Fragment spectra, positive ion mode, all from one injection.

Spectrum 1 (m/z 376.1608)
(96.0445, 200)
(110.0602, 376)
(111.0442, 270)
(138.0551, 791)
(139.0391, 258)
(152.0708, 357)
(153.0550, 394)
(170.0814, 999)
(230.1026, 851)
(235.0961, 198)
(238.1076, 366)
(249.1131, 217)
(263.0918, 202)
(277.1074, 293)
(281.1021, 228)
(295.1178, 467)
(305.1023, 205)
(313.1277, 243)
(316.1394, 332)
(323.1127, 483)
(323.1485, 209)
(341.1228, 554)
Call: C16H26NO9+; most likely C16H25NO9 as [M+H]+. No structure assigned. tR 3.8 min.
Peak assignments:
- 341.1228 C16H21O8+ loss of H2O + NH3
- 323.1127 C16H19O7+ loss of 2 H2O + NH3
- 316.1394 C14H22NO7+ loss of C2H4O2
- 313.1277 C15H21O7+ loss of CH5NO2
- 305.1023 C16H17O6+ loss of H9NO3
- 295.1178 C15H19O6+ loss of CH7NO3
- 281.1021 C14H17O6+ loss of C2H9NO3
- 277.1074 C15H17O5+ loss of CH9NO4
- 263.0918 C14H15O5+
- 249.1131 C14H17O4+
- 238.1076 C12H16NO4+
- 235.0961 C13H15O4+
- 230.1026 C10H16NO5+
- 170.0814 C8H12NO3+
- 153.0550 C8H9O3+
- 152.0708 C8H10NO2+
- 139.0391 C7H7O3+
- 138.0551 C7H8NO2+
- 111.0442 C6H7O2+
- 110.0602 C6H8NO+
- 96.0445 C5H6NO+

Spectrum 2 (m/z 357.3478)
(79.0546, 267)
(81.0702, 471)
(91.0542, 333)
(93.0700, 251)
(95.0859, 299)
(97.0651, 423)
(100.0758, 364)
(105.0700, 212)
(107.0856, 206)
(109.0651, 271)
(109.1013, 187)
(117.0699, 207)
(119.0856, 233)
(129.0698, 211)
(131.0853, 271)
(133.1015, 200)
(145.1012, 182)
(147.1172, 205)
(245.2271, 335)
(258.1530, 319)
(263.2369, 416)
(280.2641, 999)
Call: Tentative formulas, best first: C21H45N2O2+ 0.54. If right, neutral C21H44N2O2, [M+H]+. If C21H45N2O2+: assigned ions: 280.2641 C18H34NO+, 147.1172 C11H15+, 145.1012 C11H13+, 133.1015 C10H13+, 131.0853 C10H11+, 119.0856 C9H11+, 117.0699 C9H9+, 109.1013 C8H13+, 109.0651 C7H9O+, 107.0856 C8H11+, 105.0700 C8H9+, 100.0758 C5H10NO+, 97.0651 C6H9O+, 95.0859 C7H11+, 93.0700 C7H9+, 91.0542 C7H7+, 81.0702 C6H9+, 79.0546 C6H7+. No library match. tR 10.7 min.

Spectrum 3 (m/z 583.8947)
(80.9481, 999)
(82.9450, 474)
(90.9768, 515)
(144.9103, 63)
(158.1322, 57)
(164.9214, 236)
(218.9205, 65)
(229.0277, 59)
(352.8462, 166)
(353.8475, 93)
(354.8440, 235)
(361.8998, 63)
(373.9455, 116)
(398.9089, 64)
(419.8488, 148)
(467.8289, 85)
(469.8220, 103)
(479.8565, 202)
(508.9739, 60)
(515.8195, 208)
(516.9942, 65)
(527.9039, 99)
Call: Reads as inorganic or metal-containing ion. tR 0.6 min.

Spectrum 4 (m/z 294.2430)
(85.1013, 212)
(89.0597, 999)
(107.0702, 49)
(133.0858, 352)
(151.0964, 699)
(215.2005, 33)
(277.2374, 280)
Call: By mass alone: 89.0597 C4H9O2+, 85.1013 C6H13+. No confident formula. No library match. tR 9.9 min.

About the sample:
Source given for the study: Ocean Environmental Samples
Acquired on: Q Exactive
Study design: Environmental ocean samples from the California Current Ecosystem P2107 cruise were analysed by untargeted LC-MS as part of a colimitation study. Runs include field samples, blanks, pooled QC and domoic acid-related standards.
Method: Q Exactive
Dataset: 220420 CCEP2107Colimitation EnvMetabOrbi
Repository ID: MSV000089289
